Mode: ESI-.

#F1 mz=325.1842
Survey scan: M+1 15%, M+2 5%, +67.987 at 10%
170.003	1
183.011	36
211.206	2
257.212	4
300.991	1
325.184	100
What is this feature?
Formula candidates: C18H29O3S- (59% of fragment height). Top candidate: [M-H]- of C18H30O3S. If C18H29O3S-: peaks explained: 211.206 C14H27O-, 183.011 C8H7O3S-. It comes off at 9.1 min. Collision energy 40.

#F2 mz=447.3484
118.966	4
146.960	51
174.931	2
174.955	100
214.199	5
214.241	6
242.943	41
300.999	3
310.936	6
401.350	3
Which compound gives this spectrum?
Tentative composition C28H47O4-. Another ion of the same compound would help confirm this. Some main peaks are unassigned, so the spectrum may be mixed. The spectrum may be mixed. It comes off at 9.1 min. Collision energy 40.

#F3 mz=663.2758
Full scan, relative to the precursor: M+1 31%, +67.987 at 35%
78.958	16	O3P-
152.995	14
193.915	7
214.052	100
214.078	20	C17H10-•
279.237	21
300.999	35
595.291	44
What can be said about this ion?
Tentatively the lipid LPI 18:2 (C27H49O12P, [M-H+HCOONa]-). Another ion of the same compound would help confirm this. Estimated probability 0.52. It comes off at 9.2 min. Collision energy 40.

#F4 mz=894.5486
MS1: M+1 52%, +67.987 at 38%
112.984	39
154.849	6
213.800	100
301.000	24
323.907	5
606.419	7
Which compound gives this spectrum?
Tentative composition C46H82NNaO12P-. Another ion of the same compound would help confirm this. Some main peaks are unassigned, so the spectrum may be mixed. It comes off at 9.2 min. Collision energy 40.

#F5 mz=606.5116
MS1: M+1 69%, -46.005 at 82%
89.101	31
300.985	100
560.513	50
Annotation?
Tentative composition C37H68NO5-. A better scan would help confirm this. It comes off at 9.3 min. Collision energy 40.

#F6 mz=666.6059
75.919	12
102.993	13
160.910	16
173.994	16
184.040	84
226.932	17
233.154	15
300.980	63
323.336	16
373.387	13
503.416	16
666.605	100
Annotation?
Tentative composition C41H80NO5-. A better scan would help confirm this. The spectrum may be mixed. It comes off at 9.3 min. Collision energy 40.

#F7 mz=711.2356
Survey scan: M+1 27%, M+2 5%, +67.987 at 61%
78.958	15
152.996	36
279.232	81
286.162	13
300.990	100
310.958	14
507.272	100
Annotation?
Formula candidates: C23H44N4O19P- (100% of fragment height). It comes off at 9.3 min. Collision energy 40.

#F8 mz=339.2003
163.089	2
163.112	100	C11H15O-
183.011	6	C8H7O3S-
214.918	4
339.200	8	precursor
Annotation?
C19H31O3S-; most likely C19H32O3S as [M-H]-. No structure assigned. Likely class: Benzene and substituted derivatives. Estimated probability 0.84. The spectrum may be mixed. It comes off at 9.3 min. Collision energy 40.
Ranked candidates for C19H32O3S [M-H]-: 4-tridecylbenzenesulfonic acid, CCCCCCCCCCCCCc1ccc(S(=O)(=O)O)cc1 (6%); 4-tridecan-3-ylbenzenesulfonic acid, CCCCCCCCCCC(CC)c1ccc(S(=O)(=O)O)cc1 (4%); 2-tridecylbenzenesulfonic acid, CCCCCCCCCCCCCc1ccccc1S(=O)(=O)O (3%); something else (87%)

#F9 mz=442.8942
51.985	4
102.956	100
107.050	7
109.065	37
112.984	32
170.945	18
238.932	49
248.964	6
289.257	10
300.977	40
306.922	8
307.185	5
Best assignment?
Reads as inorganic or metal-containing ion. Estimated probability 0.80. The spectrum may be mixed. It comes off at 9.4 min. Collision energy 40.

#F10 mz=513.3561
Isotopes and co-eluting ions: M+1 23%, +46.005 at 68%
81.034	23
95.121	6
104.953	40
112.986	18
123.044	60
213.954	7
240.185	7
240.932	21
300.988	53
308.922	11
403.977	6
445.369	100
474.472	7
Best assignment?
Tentative composition C30H50NaO5-. Another ion of the same compound would help confirm this. It comes off at 9.4 min. Collision energy 40.

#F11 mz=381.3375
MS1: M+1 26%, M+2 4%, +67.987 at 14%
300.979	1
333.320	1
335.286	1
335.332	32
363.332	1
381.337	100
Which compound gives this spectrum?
Composition C24H45O3-; not identified further. A better scan would help confirm this. It comes off at 9.5 min. Collision energy 40.

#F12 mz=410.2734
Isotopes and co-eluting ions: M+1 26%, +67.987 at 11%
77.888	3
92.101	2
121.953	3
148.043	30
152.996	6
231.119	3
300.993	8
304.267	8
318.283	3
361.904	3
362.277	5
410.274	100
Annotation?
Formula candidates: C23H40NO3S- (32% of fragment height). It comes off at 9.5 min. Collision energy 40.

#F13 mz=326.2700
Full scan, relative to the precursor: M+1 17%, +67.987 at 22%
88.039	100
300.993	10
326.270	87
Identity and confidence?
Formula candidates: C19H36NO3- (52% of fragment height). Top candidate: [M-H]- of C19H37NO3. It comes off at 9.6 min. Collision energy 40.

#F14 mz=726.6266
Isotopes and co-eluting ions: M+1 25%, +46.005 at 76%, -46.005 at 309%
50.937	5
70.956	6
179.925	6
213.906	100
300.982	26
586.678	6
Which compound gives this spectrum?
Tentative composition C43H84NO7-. Another ion of the same compound would help confirm this. Some main peaks are unassigned, so the spectrum may be mixed. It comes off at 9.6 min. Collision energy 40.

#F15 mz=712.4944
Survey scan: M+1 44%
50.964	8
70.000	8
78.958	21	O3P-
152.995	18	C3H6O5P-
202.984	8
214.028	35
214.054	100
253.220	17
255.233	74
279.234	15
300.972	20
301.012	20
599.026	10
712.504	31
Best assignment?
C39H71NO8P-; most likely C39H72NO8P as [M-H]-. No structure assigned. Likely class: Glycerophospholipids. A better scan would help confirm this. Estimated probability 0.75. It comes off at 9.6 min. Collision energy 40.
Ranked candidates for C39H72NO8P [M-H]-: CCC=CCC=CCC=CCCCCCCCC(=O)NCCOP(=O)(O)OCC(O)COC(=O)CCCCCCCCCCCCCCC (33%); something else (67%)

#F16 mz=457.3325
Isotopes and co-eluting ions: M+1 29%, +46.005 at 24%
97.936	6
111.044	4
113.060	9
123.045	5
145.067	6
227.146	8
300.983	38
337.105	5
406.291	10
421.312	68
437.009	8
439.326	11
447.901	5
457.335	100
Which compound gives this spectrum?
No annotation. It comes off at 9.7 min. Collision energy 40.

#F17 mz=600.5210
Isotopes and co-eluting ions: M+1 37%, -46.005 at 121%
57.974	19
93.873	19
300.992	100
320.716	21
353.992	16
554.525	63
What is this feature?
Composition C35H70NO6-; not identified further. A better scan would help confirm this. Some main peaks are unassigned, so the spectrum may be mixed. It comes off at 9.7 min. Collision energy 40.

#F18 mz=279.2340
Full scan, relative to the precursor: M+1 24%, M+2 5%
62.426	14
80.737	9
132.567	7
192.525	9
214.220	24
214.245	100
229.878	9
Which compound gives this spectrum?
Composition C18H31O2-; not identified further. Possibly formed in the source. Some main peaks are unassigned, so the spectrum may be mixed. It comes off at 9.7 min. Collision energy 40.

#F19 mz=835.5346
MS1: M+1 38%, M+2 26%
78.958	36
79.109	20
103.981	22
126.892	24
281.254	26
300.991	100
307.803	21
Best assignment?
Composition C43H80O13P-; not identified further. A better scan would help confirm this. It comes off at 9.7 min. Collision energy 40.

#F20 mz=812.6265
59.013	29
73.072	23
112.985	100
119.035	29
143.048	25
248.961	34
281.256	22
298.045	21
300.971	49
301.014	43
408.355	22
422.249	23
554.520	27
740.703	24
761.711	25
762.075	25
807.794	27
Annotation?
Tentative composition C46H86NO10-. Some main peaks are unassigned, so the spectrum may be mixed. The spectrum may be mixed. It comes off at 9.7 min. Collision energy 40.

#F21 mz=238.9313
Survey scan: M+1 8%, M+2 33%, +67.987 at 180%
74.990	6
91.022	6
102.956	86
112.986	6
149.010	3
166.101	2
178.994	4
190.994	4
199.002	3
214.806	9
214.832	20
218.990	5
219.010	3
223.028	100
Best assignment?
Likely salt cluster ion: C3H3O6ClNa3-. Estimated probability 0.93. It comes off at 9.7 min. Collision energy 40.

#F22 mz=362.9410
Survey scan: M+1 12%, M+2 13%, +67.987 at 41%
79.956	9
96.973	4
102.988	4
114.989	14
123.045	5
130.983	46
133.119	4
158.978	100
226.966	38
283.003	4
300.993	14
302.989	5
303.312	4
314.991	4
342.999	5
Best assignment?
Reads as inorganic or metal-containing ion. Estimated probability 0.80. It comes off at 9.7 min. Collision energy 40.

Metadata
Sample origin: Triticum aestivum
Mass spectrometer: Thermo Q Exactive HF-X Orbitrap
Preparation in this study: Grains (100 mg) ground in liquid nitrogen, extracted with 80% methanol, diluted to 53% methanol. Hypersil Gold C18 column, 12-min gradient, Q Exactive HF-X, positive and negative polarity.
Sample: method: negative polarity, C18; extract: 80% methanol; strain: Zhoumai 22; material: grain; chromatography: Reversed phase; Thermo Hypersil GOLD C18 (100 x 2.1mm, 1.9um)
Study: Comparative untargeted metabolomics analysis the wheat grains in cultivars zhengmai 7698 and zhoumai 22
